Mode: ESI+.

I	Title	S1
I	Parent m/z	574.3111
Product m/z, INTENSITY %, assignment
184.074, 100, 
185.075, 13, 
186.079, 14, 
189.056, 18, C11H9O3+
195.032, 19, 
202.070, 18, C8H12NO5+
205.083, 19, 
263.010, 14, 
293.095, 15, 
321.064, 15, 
329.170, 14, C13H30O7P+
365.231, 13, C21H33O5+
373.885, 20, 
381.858, 15, 
383.065, 19, 
383.135, 14, 
402.125, 18, 
508.191, 14, 
510.274, 26, 
526.230, 13, 
556.312, 19, 
557.798, 19, 
$$$$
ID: Tentative composition C28H49NO9P+. A better scan would help confirm this. Estimated probability 0.52. Retention time: 4.7 min.

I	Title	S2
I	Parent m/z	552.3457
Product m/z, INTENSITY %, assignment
104.108, 74, C5H14NO+
105.111, 9, 
132.100, 49, C6H14NO2+
164.084, 7, 
176.088, 6, 
178.105, 28, 
179.109, 7, 
184.070, 11, 
252.146, 6, 
279.092, 7, 
312.963, 6, 
361.215, 10, C18H34O5P+
482.787, 6, 
508.352, 7, C29H51NO4P+ (CO2 lost)
514.016, 7, 
534.339, 76, C30H49NO5P+ (H2O lost)
535.347, 25, 
537.359, 6, 
549.288, 6, 
550.277, 8, 
550.334, 9, 
552.351, 100, C30H51NO6P+ precursor
$$$$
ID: A weak lead: LPC 22:5, C30H52NO7P, [M+H-H2O]+. Estimated probability 0.57. Retention time: 5.2 min.

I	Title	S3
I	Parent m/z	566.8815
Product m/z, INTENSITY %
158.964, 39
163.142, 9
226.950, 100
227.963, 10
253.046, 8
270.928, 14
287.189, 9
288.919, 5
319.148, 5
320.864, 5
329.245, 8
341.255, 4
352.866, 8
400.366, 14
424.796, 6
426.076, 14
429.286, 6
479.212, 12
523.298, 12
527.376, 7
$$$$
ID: Reads as inorganic or metal-containing ion. A better scan would help confirm this. Estimated probability 0.77. Retention time: 9.1 min.

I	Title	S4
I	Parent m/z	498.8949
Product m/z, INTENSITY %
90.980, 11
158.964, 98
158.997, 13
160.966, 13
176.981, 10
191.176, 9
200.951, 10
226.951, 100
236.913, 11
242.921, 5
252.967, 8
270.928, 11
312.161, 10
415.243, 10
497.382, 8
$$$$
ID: Reads as inorganic or metal-containing ion. A better scan would help confirm this. Estimated probability 0.55. Retention time: 9.6 min.

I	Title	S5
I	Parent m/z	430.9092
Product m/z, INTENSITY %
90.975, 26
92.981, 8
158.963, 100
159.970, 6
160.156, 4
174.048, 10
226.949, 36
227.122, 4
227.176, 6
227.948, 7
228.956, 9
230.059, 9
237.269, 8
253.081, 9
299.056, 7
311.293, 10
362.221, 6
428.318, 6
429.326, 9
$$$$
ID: Reads as inorganic or metal-containing ion. A better scan would help confirm this. Estimated probability 0.66. Retention time: 9.8 min.

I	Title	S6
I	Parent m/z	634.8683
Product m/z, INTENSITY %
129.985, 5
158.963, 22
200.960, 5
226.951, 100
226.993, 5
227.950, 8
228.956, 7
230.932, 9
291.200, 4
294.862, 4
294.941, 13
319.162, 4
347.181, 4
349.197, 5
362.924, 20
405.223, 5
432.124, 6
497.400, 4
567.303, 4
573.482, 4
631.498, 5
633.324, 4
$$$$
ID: Reads as inorganic or metal-containing ion. A better scan would help confirm this. Estimated probability 0.75. Retention time: 9.8 min.

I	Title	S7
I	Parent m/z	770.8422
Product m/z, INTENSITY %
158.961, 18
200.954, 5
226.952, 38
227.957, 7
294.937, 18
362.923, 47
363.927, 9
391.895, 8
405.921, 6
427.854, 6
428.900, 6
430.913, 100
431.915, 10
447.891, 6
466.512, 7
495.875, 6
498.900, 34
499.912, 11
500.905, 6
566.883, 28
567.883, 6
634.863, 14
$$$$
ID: Likely salt cluster ion: C11H7O18F6Na10+. Estimated probability 0.90. Retention time: 9.8 min.

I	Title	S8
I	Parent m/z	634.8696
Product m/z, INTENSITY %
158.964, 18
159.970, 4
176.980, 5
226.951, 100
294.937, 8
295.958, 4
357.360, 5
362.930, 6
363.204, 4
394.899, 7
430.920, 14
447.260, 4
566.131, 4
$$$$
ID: Reads as inorganic or metal-containing ion. A better scan would help confirm this. Estimated probability 0.78. Retention time: 9.9 min.

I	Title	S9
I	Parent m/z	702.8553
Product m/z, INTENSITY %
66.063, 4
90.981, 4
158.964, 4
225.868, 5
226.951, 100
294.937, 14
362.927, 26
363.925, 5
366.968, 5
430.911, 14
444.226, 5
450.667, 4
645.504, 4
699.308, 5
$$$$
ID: Likely salt cluster ion: C7H14O21P2Na9+. A better scan would help confirm this. Estimated probability 0.80. Retention time: 9.9 min.

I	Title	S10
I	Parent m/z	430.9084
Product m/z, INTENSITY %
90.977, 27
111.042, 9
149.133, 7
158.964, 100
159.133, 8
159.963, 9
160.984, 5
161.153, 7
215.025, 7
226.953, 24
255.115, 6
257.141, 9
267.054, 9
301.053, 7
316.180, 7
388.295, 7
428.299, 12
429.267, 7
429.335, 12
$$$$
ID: Reads as inorganic or metal-containing ion. A better scan would help confirm this. Estimated probability 0.66. Retention time: 10.3 min.

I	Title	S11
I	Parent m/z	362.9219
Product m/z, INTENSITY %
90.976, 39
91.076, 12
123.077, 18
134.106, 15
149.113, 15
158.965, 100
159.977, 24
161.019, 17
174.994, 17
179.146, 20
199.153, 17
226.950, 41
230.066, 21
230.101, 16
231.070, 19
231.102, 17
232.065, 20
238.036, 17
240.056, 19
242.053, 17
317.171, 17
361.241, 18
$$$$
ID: Reads as inorganic or metal-containing ion. A better scan would help confirm this. Estimated probability 0.77. Retention time: 10.4 min.

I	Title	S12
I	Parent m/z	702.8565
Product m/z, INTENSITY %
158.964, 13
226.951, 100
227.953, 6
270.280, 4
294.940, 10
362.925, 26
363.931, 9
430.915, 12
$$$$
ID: Likely salt cluster ion: C7H14O21P2Na9+. Estimated probability 0.82. Retention time: 10.5 min.

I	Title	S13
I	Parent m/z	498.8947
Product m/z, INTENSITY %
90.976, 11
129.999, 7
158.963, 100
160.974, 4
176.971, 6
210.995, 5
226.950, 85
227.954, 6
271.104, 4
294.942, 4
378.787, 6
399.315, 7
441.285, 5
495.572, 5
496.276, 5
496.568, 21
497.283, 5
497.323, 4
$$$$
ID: Reads as inorganic or metal-containing ion. Estimated probability 0.80. Retention time: 10.6 min.

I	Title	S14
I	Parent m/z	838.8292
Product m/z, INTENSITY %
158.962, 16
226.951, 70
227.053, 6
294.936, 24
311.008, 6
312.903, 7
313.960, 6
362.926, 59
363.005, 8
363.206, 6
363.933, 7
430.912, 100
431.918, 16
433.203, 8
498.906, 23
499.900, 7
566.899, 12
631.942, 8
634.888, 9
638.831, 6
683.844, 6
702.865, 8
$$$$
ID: Likely salt cluster ion: C9H8O17F12P2Na7+. A better scan would help confirm this. Estimated probability 0.59. Retention time: 10.6 min.

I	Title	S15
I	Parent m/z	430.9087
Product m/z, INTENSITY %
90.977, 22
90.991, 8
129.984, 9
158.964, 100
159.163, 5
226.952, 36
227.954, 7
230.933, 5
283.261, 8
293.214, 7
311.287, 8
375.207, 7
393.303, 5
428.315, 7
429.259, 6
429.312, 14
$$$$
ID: Reads as inorganic or metal-containing ion. Estimated probability 0.80. Retention time: 10.9 min.

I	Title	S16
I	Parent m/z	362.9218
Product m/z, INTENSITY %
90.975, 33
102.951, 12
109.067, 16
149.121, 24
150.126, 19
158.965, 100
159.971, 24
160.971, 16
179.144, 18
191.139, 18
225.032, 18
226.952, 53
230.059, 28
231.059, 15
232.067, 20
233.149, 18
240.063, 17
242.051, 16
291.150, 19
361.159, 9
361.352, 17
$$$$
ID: Reads as inorganic or metal-containing ion. A better scan would help confirm this. Estimated probability 0.70. Retention time: 11.0 min.

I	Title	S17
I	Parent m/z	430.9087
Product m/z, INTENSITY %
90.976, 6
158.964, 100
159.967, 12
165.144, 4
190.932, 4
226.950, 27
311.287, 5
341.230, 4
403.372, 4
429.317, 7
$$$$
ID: Reads as inorganic or metal-containing ion. Estimated probability 0.80. Retention time: 11.4 min.

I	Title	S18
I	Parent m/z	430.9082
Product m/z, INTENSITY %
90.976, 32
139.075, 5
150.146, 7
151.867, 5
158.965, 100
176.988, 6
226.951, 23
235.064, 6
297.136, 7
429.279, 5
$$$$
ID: Likely salt cluster ion: C6H6O12Na7+. Estimated probability 0.84. Retention time: 11.4 min.

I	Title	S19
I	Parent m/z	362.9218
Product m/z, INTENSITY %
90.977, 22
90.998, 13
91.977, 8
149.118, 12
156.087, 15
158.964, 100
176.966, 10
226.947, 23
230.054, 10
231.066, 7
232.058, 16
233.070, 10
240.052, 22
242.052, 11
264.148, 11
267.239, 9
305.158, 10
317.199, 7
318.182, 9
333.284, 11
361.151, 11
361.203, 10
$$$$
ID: Reads as inorganic or metal-containing ion. A better scan would help confirm this. Estimated probability 0.67. Retention time: 11.5 min.

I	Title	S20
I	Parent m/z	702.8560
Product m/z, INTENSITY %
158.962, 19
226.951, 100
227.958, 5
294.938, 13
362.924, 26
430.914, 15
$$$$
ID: Likely salt cluster ion: C7H14O21P2Na9+. Estimated probability 0.82. Retention time: 11.6 min.

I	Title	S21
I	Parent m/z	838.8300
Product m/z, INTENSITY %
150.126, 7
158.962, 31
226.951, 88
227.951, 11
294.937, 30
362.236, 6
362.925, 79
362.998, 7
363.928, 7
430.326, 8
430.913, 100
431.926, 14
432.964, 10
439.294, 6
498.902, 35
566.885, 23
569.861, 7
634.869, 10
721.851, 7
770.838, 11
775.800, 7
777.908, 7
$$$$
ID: Likely salt cluster ion: C12H12O24Na13+. Estimated probability 0.71. Retention time: 11.7 min.

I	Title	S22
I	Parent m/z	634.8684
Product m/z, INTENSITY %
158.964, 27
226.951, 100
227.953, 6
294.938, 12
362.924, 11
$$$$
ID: Reads as inorganic or metal-containing ion. Estimated probability 0.80. Retention time: 12.0 min.

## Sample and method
Source: Acropora yongei
Acquired on: maXis
Preparation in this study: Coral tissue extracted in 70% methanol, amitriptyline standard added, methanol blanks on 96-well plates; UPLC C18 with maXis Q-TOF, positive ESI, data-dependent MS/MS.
Material: coral tissue extract
Extract: 70% methanol
Method: C18 UPLC, positive ESI, maXis Q-TOF
Dataset: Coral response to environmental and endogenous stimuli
Tags: coral, bleaching, growth, ontogeny
